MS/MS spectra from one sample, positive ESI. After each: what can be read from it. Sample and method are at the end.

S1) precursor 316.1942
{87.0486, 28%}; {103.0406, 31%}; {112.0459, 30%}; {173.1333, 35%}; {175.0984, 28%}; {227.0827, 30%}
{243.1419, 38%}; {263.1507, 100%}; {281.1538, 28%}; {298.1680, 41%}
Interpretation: Best ion formula, uncertain: C19H26NO3+. A better scan would help confirm this. Retention time: 2.0 min.

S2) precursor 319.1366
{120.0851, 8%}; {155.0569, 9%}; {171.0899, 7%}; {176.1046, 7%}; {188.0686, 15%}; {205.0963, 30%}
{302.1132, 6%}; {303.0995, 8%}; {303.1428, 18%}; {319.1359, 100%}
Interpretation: Ion formula C12H24NaO8+; adduct and structure open. Another ion of the same compound would help confirm this. Retention time: 2.1 min.

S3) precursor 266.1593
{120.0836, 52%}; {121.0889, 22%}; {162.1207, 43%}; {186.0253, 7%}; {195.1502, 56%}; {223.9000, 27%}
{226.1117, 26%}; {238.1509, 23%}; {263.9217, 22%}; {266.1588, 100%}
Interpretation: Best ion formula, uncertain: C14H21N2O3+. What was isolated is the M+1 isotope of that ion. Retention time: 1.9 min.

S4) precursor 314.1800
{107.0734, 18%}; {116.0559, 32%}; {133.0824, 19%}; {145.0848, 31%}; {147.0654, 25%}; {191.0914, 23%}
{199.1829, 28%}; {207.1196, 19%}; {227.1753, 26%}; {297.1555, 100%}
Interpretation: Ion formula C12H28NO8+; adduct and structure open. A better scan would help confirm this. Retention time: 2.1 min.

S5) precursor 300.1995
{86.0986, 10%}; {89.0695, 12%}; {116.0569, 9%}; {120.0678, 8%}; {125.1375, 10%}; {133.0897, 16%}
{185.1302, 12%}; {283.1740, 100%} "C12H27O7+ (loss of NH3)"; {283.2583, 7%}; {284.1762, 12%}
Interpretation: Likely Hexaethylene glycol, OCCOCCOCCOCCOCCOCCO (C12H26O7, [M+NH4]+). A better scan would help confirm this. Confidence 0.84. Retention time: 1.9 min.
Chance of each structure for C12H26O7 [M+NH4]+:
Hexaethylene glycol, OCCOCCOCCOCCOCCOCCO: 0.84
other: 0.16

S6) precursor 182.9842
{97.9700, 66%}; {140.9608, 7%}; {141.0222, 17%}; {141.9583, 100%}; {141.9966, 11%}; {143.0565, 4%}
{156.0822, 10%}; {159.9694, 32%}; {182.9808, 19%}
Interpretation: Reads as inorganic or metal-containing ion. Confidence 0.80. Retention time: 2.0 min.

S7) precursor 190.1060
{105.0401, 9%}; {118.0840, 6%}; {122.0616, 6%} "C7H8NO+ (loss of CH8O3)"; {144.1036, 100%} "C7H14NO2+ (loss of CH2O2)"; {148.9580, 8%}; {162.9688, 5%}
{172.0445, 4%}; {172.0988, 15%}; {172.9940, 9%}; {190.1029, 15%}
Interpretation: Ion formula C8H16NO4+; adduct and structure open. Likely class: Carboxylic acids and derivatives. A better scan would help confirm this. Confidence 0.97. Retention time: 2.1 min.

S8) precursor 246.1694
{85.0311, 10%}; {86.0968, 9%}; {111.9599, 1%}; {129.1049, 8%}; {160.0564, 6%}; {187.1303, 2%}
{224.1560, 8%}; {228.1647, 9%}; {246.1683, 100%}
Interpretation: Ion formula C12H24NO4+; adduct and structure open. A better scan would help confirm this. Retention time: 2.0 min.

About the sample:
Organism or sample type: Homo sapiens
Mass spectrometer: maXis
Preparation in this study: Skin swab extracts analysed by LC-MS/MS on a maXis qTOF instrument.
Run details: material: skin swab extract
Dataset: skin swabs
Repository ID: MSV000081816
